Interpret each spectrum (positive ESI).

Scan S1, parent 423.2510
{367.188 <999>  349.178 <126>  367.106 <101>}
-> Neutral losses: C4H8 to 367.188. Tentative formulas, best first: C27H35O4+ 0.80. Elutes at 1873 s.

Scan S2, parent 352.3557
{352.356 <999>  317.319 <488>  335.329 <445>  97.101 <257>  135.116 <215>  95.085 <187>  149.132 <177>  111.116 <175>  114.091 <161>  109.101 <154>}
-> Neutral losses: NH3 to 335.329, H2O + NH3 to 317.319. Main product ions: 335.329 C23H43O+, 317.319 C23H41+, 149.132 C11H17+, 135.116 C10H15+, 97.101 C7H13+, 95.085 C7H11+. Tentatively the lipid FA 23:1 amide (C23H45NO, [M+H]+). Confidence 0.52. Elutes at 1881 s.

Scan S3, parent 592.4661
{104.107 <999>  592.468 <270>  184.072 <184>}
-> Peaks explained: 184.072 C5H15NO4P+, 104.107 C5H14NO+. Likely formula C32H66NO6P ([M+H]+, ion C32H67NO6P+). Likely class: Glycerophospholipids. Confidence 0.98. Elutes at 1884 s.

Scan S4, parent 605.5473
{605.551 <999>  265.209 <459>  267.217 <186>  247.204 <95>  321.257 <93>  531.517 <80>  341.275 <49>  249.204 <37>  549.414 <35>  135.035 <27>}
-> Assigned ions: 321.257 C24H33+, 249.204 C13H29O4+, 247.204 C17H27O+. Tentative composition C39H73O4+. Elutes at 1890 s.

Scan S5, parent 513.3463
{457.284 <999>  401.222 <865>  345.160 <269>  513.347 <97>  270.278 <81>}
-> Neutral losses: C4H8 to 457.284. Tentative composition C32H50O3P+. Confidence 0.72. Elutes at 1891 s.
Candidates for C32H49O3P [M+H]+, with the chance of each: 0.12 CC(C)COp1oc2c(C(C)(C)C)cc(C(C)(C)C)cc2c2cc(C(C)(C)C)cc(C(C)(C)C)c2o1; 0.08 CCCCOp1oc2c(C(C)(C)C)cc(C(C)(C)C)cc2c2cc(C(C)(C)C)cc(C(C)(C)C)c2o1 (in silico); 0.04 CC(C)COp1oc2c(CC(C)C)cc(CC(C)C)cc2c2cc(CC(C)C)cc(CC(C)C)c2o1; 0.76 none of these

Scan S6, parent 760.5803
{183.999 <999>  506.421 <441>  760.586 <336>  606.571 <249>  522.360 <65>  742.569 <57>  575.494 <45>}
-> Likely formula C42H82NO8P ([M+H]+, ion C42H83NO8P+). Likely class: Glycerophospholipids. A better scan would help confirm this. Confidence 0.83. Elutes at 1898 s.

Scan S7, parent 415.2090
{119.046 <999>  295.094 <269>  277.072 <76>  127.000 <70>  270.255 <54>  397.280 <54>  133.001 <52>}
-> Tentative composition C24H31O6+. A better scan would help confirm this. Much of the strong signal is not assigned to this ion. Elutes at 1898 s.

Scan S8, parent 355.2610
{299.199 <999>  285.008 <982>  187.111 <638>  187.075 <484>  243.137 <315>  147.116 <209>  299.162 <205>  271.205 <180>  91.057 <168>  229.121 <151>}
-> Neutral losses: C4H8 to 299.199. Tentative composition C24H35O2+. A better scan would help confirm this. Confidence 0.74. Elutes at 1899 s.

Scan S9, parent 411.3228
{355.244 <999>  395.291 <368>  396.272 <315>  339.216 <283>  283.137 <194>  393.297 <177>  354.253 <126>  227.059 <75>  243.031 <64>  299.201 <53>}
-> Tentative composition C28H43O2+. A better scan would help confirm this. Much of the strong signal is not assigned to this ion. Elutes at 1904 s.

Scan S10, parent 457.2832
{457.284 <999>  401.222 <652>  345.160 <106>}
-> Neutral losses: C4H8 to 401.222. Main product ions: 401.222 C24H34O3P+, 345.160 C20H26O3P+. Likely formula C28H41O3P ([M+H]+, ion C28H42O3P+). Confidence 0.71. Elutes at 1906 s.
Candidates for C28H41O3P [M+H]+, with the chance of each: 0.27 CC(C)(C)c1cc(C(C)(C)C)c2op(O)oc3c(C(C)(C)C)cc(C(C)(C)C)cc3c2c1; 0.73 none of these

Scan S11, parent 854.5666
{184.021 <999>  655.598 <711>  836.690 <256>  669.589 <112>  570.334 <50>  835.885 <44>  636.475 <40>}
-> Tentative composition C50H81NO8P+. A better scan would help confirm this. Elutes at 1912 s.

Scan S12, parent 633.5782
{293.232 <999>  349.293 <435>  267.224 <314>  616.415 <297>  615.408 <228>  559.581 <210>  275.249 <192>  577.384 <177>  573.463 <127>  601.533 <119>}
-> Tentative composition C41H77O4+. A better scan would help confirm this. Much of the strong signal is not assigned to this ion. Elutes at 1913 s.

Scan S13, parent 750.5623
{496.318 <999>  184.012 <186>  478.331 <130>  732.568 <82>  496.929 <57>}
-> Tentative composition C40H81NO9P+. A better scan would help confirm this. Elutes at 1914 s.

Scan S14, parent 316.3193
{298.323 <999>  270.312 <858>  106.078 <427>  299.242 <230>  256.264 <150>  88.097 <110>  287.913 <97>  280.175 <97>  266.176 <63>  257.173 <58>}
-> Tentative composition C19H42NO2+. A better scan would help confirm this. Elutes at 1918 s.

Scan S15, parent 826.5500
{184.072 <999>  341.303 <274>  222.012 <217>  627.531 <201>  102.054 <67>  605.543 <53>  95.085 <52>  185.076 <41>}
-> By mass alone: 102.054 C4H8NO2+, 95.085 C7H11+. Elutes at 1920 s.

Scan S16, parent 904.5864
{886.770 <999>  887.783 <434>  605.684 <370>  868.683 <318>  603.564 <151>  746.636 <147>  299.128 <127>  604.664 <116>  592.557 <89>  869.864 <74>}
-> Tentative composition C47H87NO13P+. Much of the strong signal is not assigned to this ion. Elutes at 1923 s.

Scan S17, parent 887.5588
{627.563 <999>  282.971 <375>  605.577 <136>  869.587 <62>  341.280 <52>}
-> Likely formula C45H85O13P ([M+Na]+, ion C45H85NaO13P+). A better scan would help confirm this. Confidence 0.80. Elutes at 1932 s.

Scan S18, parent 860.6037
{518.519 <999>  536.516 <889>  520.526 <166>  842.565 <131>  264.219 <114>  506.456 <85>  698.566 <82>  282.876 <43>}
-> Tentative composition C46H86NO13+. Elutes at 1935 s.

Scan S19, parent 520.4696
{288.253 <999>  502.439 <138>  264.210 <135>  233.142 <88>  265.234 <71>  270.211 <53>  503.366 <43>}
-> Tentative formulas, best first: C33H62NO3+ 0.40. Elutes at 1938 s.

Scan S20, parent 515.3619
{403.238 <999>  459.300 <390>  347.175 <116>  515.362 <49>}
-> Neutral losses: C4H8 to 459.300. Tentatively Irgafos 38, CCOP(Oc1c(C)cc(C(C)(C)C)cc1C(C)(C)C)Oc1c(C)cc(C(C)(C)C)cc1C(C)(C)C or a related isomer (C32H51O3P, [M+H]+). Likely class: Benzene and substituted derivatives. Confidence 0.52. Elutes at 1944 s.
Candidates for C32H51O3P [M+H]+, with the chance of each: 0.21 Irgafos 38, CCOP(Oc1c(C)cc(C(C)(C)C)cc1C(C)(C)C)Oc1c(C)cc(C(C)(C)C)cc1C(C)(C)C; 0.07 CCCCOP(Oc1ccc(C(C)(C)C)cc1C(C)(C)C)Oc1ccc(C(C)(C)C)cc1C(C)(C)C (in silico); 0.07 tert-butyl bis(2,4-ditert-butylphenyl) phosphite, CC(C)(C)OP(Oc1ccc(C(C)(C)C)cc1C(C)(C)C)Oc1ccc(C(C)(C)C)cc1C(C)(C)C; 0.65 none of these

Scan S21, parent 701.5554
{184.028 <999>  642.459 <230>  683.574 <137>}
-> Likely formula C39H77N2O6P ([M+H]+, ion C39H78N2O6P+). Likely class: Sphingolipids. A better scan would help confirm this. Confidence 0.81. Elutes at 1948 s.

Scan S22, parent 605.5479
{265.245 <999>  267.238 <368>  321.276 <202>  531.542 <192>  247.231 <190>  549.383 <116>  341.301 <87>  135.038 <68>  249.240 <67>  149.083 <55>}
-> Tentative composition C39H73O4+. Elutes at 1953 s.

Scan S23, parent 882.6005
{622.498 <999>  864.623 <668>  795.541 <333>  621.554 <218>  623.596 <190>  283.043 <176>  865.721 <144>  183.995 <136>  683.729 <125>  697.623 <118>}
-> Probably PI 36:1, C45H85O13P, as [M+NH4]+. Another ion of the same compound would help confirm this. Confidence 0.79. Elutes at 1955 s.

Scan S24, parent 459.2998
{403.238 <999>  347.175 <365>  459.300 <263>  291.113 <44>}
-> Neutral losses: C4H8 to 403.238. Fragment formulas: 403.238 C24H36O3P+, 347.175 C20H28O3P+, 291.113 C16H20O3P+. Likely formula C28H43O3P ([M+H]+, ion C28H44O3P+). Confidence 0.73. Elutes at 1957 s.
Candidates for C28H43O3P [M+H]+, with the chance of each: 0.37 CCC(C)c1ccc(OP(=O)(CC(C)CC(C)(C)C)Oc2ccc(C(C)CC)cc2)cc1; 0.07 CCC(C)c1cccc(OP(=O)(CC(C)CC(C)(C)C)Oc2ccccc2C(C)CC)c1; 0.56 none of these

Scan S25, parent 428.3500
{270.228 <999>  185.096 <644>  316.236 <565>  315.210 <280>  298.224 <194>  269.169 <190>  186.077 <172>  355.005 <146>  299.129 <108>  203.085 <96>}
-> Tentative composition C28H46NO2+. A better scan would help confirm this. Much of the strong signal is not assigned to this ion. Elutes at 1963 s.

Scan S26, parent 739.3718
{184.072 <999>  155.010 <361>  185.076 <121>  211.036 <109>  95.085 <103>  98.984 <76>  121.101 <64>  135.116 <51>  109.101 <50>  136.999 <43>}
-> By mass alone: 135.116 C10H15+, 121.101 C9H13+, 95.085 C7H11+. Elutes at 1969 s.

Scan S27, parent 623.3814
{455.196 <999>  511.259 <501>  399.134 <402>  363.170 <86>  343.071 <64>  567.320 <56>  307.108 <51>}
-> Tentative formulas, best first: C38H56O5P+ 0.19. Elutes at 1975 s.

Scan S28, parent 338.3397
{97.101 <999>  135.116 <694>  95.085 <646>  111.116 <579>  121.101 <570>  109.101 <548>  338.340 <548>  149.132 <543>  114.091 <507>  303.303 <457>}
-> Neutral losses: H2O + NH3 to 303.303. Assigned ions: 135.116 C10H15+, 121.101 C9H13+, 111.116 C8H15+, 109.101 C8H13+, 97.101 C7H13+, 95.085 C7H11+. Likely formula C22H43NO ([M+H]+, ion C22H44NO+). Likely class: Fatty Acyls. Confidence 0.95. Elutes at 1989 s.

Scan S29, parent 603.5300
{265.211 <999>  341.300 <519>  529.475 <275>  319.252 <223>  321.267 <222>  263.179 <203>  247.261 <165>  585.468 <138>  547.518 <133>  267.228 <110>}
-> Composition C39H71O4+; not identified further. A better scan would help confirm this. Much of the strong signal is not assigned to this ion. Elutes at 1991 s.

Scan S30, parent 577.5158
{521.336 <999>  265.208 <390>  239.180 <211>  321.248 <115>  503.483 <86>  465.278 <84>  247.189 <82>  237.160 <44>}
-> Tentative composition C37H69O4+. A better scan would help confirm this. Much of the strong signal is not assigned to this ion. Elutes at 1994 s.

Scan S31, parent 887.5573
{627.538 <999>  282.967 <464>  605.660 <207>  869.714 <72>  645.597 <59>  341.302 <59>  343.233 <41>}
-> Composition C45H85NaO13P+; not identified further. A better scan would help confirm this. Elutes at 1998 s.

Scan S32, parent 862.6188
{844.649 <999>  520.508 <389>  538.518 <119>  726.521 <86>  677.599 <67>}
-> Neutral losses: C12H20O10 to 538.518. Tentative composition C46H88NO13+. A better scan would help confirm this. Much of the strong signal is not assigned to this ion. Elutes at 2004 s.

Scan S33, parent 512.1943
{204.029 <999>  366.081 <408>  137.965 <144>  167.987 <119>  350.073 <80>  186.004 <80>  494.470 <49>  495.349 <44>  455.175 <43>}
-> Tentatively globo-H, CC(=O)NC1C(O)OC(CO)C(O)C1OC1OC(CO)C(O)C(O)C1OC1OC(C)C(O)C(O)C1O or a related isomer (C20H35NO15, [M+H-H2O]+). Likely class: Organooxygen compounds. A better scan would help confirm this. Confidence 0.52. Elutes at 2009 s.
Candidates for C20H35NO15 [M+H-H2O]+, with the chance of each: 0.28 globo-H, CC(=O)NC1C(O)OC(CO)C(O)C1OC1OC(CO)C(O)C(O)C1OC1OC(C)C(O)C(O)C1O; 0.07 Glycan Le-X Trisaccharide, CC(=O)NC1C(O)OC(CO)C(OC2OC(CO)C(O)C(O)C2O)C1OC1OC(C)C(O)C(O)C1O; 0.05 Glycan Le-A Trisaccharide, CC(=O)NC1C(O)OC(CO)C(OC2OC(C)C(O)C(O)C2O)C1OC1OC(CO)C(O)C(O)C1O; 0.60 none of these

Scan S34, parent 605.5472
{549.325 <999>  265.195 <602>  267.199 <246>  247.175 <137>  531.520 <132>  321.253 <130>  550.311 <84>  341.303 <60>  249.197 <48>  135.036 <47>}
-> Composition C39H73O4+; not identified further. A better scan would help confirm this. Elutes at 2018 s.

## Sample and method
Source: Homo sapiens
MS platform: LTQ Orbitrap Velos
Preparation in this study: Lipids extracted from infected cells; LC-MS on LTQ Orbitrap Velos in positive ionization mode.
Strain: 2B4
Treatment: icSARS-CoV infection
Dose: MOI 5
Material: cells
Method: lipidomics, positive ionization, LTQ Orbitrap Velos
Time: 36 h post-infection
Study: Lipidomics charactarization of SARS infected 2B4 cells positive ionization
